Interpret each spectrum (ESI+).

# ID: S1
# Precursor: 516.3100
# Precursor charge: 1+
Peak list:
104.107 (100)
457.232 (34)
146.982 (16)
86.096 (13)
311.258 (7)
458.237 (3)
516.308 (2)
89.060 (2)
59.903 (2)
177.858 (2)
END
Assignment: By mass alone: 104.107 C5H14NO+, 86.096 C5H12N+. No confident formula. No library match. Retention 5.8 min.

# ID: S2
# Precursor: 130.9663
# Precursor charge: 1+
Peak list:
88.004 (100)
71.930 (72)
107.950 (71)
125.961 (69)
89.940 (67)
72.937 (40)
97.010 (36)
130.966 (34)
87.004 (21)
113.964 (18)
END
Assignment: Likely inorganic or metal-containing ion. Retention 5.8 min.

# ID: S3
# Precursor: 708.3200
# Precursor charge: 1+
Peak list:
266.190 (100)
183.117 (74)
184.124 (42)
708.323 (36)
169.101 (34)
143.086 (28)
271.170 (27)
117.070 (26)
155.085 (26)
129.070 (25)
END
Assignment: By mass alone: 169.101 C13H13+, 155.085 C12H11+, 143.086 C11H11+, 129.070 C10H9+, 117.070 C9H9+. No confident formula. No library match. Retention 5.8 min.

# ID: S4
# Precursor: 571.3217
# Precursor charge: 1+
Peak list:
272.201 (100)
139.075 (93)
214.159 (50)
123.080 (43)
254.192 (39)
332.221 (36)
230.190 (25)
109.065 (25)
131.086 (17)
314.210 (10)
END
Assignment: Peaks explained: 272.201 C18H26NO+, 214.159 C15H20N+, 139.075 C8H11O2+, 123.080 C8H11O+. Ion formula probably C28H47N2O10+. Retention 5.5 min.

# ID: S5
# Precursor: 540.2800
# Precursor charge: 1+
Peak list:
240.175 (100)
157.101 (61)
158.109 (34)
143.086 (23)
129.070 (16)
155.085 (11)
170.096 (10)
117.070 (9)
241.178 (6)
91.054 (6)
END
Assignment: Formula candidates: C27H42NO10+ 0.82. Under C27H42NO10+: fragments: 240.175 C17H22N+, 157.101 C12H13+, 143.086 C11H11+. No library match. Retention 5.6 min.

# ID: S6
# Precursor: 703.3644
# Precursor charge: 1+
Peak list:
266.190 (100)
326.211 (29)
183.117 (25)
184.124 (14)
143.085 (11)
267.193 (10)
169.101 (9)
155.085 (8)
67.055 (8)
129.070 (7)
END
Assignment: By mass alone: 169.101 C13H13+, 155.085 C12H11+, 143.085 C11H11+, 129.070 C10H9+, 67.055 C5H7+. Formula candidates: C33H55N2O14+ 0.23. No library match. Retention 5.8 min.

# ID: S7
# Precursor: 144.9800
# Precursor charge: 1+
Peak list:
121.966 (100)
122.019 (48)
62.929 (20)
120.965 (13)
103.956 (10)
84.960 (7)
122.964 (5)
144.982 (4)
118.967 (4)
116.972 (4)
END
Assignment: Likely inorganic or metal-containing ion. Retention 5.9 min.

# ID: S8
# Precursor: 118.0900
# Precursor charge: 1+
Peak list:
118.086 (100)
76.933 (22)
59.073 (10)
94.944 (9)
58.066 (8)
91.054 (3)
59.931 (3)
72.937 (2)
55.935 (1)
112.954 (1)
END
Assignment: No confident formula. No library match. Retention 5.6 min.

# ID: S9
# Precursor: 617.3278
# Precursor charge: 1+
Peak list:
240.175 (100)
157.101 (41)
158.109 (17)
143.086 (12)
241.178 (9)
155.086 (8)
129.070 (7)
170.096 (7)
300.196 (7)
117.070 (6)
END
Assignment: By mass alone: 170.096 C12H12N+, 157.101 C12H13+, 155.086 C12H11+, 143.086 C11H11+, 129.070 C10H9+. Formula candidates: C29H49N2O12+ 0.27. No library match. Retention 5.6 min.

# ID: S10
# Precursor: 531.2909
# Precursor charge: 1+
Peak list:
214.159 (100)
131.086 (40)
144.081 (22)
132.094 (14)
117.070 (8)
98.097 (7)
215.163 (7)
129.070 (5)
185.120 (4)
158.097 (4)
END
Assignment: Formula candidates: C25H43N2O10+ 0.52. Under C25H43N2O10+: fragment formulas: 214.159 C15H20N+, 144.081 C10H10N+, 131.086 C10H11+. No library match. Retention 5.4 min.

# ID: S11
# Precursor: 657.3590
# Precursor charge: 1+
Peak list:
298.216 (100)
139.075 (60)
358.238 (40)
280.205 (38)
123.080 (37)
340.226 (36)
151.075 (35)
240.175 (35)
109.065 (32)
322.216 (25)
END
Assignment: By mass alone: 123.080 C8H11O+, 109.065 C7H9O+. Formula candidates: C32H53N2O12+ 0.29. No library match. Retention 5.7 min.

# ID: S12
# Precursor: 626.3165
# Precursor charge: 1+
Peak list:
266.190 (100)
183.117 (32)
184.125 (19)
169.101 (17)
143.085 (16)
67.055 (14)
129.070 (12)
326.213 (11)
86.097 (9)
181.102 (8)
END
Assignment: Ion formula probably C27H44N7O10+. This spectrum alone may not be enough to confirm it. Retention 5.8 min.

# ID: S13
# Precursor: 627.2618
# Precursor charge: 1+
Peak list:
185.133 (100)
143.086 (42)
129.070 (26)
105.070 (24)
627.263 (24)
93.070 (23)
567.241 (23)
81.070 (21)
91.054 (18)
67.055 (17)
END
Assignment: Precursor loses C2H4O2 to 567.241. By mass alone: 143.086 C11H11+, 129.070 C10H9+, 105.070 C8H9+, 93.070 C7H9+, 81.070 C6H9+. Formula candidates: C25H43N2O16+ 0.30. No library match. Retention 5.3 min.

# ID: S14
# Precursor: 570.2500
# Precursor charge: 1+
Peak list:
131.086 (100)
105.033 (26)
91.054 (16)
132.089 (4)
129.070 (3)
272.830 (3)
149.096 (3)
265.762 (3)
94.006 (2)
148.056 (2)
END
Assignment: By mass alone: 131.086 C10H11+, 91.054 C7H7+. No confident formula. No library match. Retention 5.7 min.

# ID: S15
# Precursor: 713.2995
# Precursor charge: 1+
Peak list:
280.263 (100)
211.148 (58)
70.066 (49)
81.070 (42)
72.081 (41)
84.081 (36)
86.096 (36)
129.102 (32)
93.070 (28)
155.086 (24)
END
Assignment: By mass alone: 86.096 C5H12N+, 84.081 C5H10N+, 81.070 C6H9+, 72.081 C4H10N+, 70.066 C4H8N+. No confident formula. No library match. Retention 5.5 min.

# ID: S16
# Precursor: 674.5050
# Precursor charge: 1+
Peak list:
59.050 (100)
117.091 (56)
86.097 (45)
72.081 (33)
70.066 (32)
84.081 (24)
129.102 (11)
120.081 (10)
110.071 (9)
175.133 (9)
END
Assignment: The ion is C33H72NO12+. Class: Organooxygen compounds. This scan alone may not settle the call. Retention 5.7 min.

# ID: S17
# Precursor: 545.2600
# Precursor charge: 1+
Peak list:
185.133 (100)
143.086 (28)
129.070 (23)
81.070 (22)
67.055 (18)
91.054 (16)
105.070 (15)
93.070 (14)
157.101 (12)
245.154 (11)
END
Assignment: Formula candidates: C26H41O12+ 0.72; C27H37N4O8+ 0.21. Under C26H41O12+: peaks explained: 185.133 C14H17+, 143.086 C11H11+, 129.070 C10H9+, 91.054 C7H7+, 81.070 C6H9+, 67.055 C5H7+. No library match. Retention 5.4 min.

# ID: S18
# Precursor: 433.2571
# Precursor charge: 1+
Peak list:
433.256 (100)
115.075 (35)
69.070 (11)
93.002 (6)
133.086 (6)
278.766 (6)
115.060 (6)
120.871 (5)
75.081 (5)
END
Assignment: By mass alone: 133.086 C6H13O3+, 115.075 C6H11O2+, 75.081 C4H11O+, 69.070 C5H9+. Formula candidates: C25H37O6+ 0.09. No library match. Retention 5.5 min.

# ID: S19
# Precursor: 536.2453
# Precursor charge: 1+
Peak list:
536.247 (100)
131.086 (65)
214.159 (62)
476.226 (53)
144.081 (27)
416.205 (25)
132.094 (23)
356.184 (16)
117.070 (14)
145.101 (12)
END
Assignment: Precursor loses C2H4O2 to 476.226, C6H12O6 to 356.184. By mass alone: 145.101 C11H13+, 144.081 C10H10N+, 131.086 C10H11+, 117.070 C9H9+. Formula candidates: C22H38N3O12+ 0.09. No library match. Retention 5.4 min.

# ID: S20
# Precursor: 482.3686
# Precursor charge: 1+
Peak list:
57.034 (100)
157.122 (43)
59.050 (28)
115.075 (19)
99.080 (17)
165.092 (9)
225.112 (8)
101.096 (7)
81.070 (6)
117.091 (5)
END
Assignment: Assigned ions: 165.092 C10H13O2+, 157.122 C9H17O2+, 115.075 C6H11O2+, 99.080 C6H11O+, 59.050 C3H7O+, 57.034 C3H5O+. Likely formula C24H48O8 ([M+NH4]+, ion C24H52NO8+). Retention 5.6 min.
Candidates for C24H48O8 [M+NH4]+, with the chance of each: C=CCOCC(C)OCC(C)OCC(C)OCC(C)OCC(C)OCC(C)OCC(C)O (in silico), p=0.22; none of these, p=0.78

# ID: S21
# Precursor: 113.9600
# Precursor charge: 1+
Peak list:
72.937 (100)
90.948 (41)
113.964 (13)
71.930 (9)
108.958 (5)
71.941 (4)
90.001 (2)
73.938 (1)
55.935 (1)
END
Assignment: Likely inorganic or metal-containing ion. Retention 5.3 min.

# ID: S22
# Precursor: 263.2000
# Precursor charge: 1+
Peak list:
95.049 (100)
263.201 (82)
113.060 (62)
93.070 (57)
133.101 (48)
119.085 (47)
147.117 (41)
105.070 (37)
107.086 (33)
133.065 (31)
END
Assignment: Assigned ions: 133.101 C10H13+, 113.060 C6H9O2+, 95.049 C6H7O+, 93.070 C7H9+. A weak lead: FA 17:3;O, C17H28O3, [M+H-H2O]+. Retention 5.8 min.

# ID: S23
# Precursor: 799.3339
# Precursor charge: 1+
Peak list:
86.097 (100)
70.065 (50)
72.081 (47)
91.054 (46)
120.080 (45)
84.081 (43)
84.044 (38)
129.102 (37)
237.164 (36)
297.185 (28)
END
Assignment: By mass alone: 120.080 C8H10N+, 91.054 C7H7+, 86.097 C5H12N+, 72.081 C4H10N+, 70.065 C4H8N+. No confident formula. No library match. Retention 5.8 min.

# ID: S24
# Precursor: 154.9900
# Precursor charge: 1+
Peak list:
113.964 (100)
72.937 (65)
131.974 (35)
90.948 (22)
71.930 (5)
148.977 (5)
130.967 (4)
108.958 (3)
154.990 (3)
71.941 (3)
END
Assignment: Likely inorganic or metal-containing ion. Retention 5.5 min.

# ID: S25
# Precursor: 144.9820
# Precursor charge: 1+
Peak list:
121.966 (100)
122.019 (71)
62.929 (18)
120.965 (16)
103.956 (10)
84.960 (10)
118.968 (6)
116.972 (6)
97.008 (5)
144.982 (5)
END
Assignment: Likely inorganic or metal-containing ion. Retention 5.4 min.

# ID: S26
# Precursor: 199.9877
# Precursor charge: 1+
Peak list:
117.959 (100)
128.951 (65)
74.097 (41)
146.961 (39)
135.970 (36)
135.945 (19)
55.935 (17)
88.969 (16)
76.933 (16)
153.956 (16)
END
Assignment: Likely inorganic or metal-containing ion. Retention 5.4 min.

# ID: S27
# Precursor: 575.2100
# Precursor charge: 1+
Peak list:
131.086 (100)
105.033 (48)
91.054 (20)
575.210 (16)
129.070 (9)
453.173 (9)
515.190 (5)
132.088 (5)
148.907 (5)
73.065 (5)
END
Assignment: By mass alone: 131.086 C10H11+, 129.070 C10H9+, 91.054 C7H7+. No confident formula. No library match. Retention 5.7 min.

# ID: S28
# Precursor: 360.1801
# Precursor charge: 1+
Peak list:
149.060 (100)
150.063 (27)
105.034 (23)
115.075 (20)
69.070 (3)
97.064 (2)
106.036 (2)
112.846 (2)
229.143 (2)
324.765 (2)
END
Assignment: Fragment formulas: 149.060 C9H9O2+, 115.075 C6H11O2+, 105.034 C7H5O+. Ion formula probably C20H26NO5+. Retention 5.8 min.

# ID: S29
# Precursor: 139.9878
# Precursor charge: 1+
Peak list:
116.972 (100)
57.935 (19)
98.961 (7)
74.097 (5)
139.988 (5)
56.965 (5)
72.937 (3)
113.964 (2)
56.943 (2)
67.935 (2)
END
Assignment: Likely inorganic or metal-containing ion. This scan alone may not settle the call. Retention 5.4 min.

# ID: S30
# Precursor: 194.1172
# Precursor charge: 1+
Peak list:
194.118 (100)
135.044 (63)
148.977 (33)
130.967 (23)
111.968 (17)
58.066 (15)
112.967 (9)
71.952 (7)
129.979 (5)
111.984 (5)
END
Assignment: Precursor loses C3H9N to 135.044. Fragments: 135.044 C8H7O2+, 58.066 C3H8N+. Tentatively (4-carboxyphenyl)methyl-trimethylazanium, C[N+](C)(C)Cc1ccc(C(=O)O)cc1 (C11H16NO2, [M]+). Retention 5.5 min.

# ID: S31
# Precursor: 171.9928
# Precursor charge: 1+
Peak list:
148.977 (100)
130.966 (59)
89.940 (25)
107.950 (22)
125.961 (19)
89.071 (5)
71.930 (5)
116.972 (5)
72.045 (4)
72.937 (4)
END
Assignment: Likely inorganic or metal-containing ion. Retention 5.8 min.

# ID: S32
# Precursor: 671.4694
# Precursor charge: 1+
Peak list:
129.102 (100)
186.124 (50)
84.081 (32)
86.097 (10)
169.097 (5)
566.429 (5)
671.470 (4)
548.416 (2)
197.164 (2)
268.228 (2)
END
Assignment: Main product ions: 186.124 C8H16N3O2+, 129.102 C6H13N2O+, 86.097 C5H12N+, 84.081 C5H10N+. Likely formula C33H62N6O8 ([M+H]+, ion C33H63N6O8+). Retention 5.4 min.

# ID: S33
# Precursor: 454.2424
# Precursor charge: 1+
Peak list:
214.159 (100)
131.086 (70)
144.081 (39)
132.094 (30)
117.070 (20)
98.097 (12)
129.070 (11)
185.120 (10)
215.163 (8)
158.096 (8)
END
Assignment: By mass alone: 144.081 C10H10N+, 131.086 C10H11+, 129.070 C10H9+, 117.070 C9H9+, 98.097 C6H12N+. Formula candidates: C23H36NO8+ 0.46. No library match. Retention 5.4 min.

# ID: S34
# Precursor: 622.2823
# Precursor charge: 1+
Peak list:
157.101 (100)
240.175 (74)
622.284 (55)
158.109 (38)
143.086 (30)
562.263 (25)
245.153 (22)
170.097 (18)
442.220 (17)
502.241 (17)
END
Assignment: Precursor loses C2H4O2 to 562.263, C6H12O6 to 442.220. By mass alone: 170.097 C12H12N+, 157.101 C12H13+, 143.086 C11H11+. No confident formula. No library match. Retention 5.6 min.

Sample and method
Species: Mus musculus
Acquired on: Q Exactive
Study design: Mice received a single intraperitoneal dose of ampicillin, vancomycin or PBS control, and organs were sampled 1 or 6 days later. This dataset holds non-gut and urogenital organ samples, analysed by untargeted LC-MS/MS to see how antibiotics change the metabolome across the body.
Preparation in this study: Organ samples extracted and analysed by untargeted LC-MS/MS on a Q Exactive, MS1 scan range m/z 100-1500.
Sex: female
Material: brain
Dataset: ABX 3D Mouse Plates 22-28
Keywords: 3DMouse
Repository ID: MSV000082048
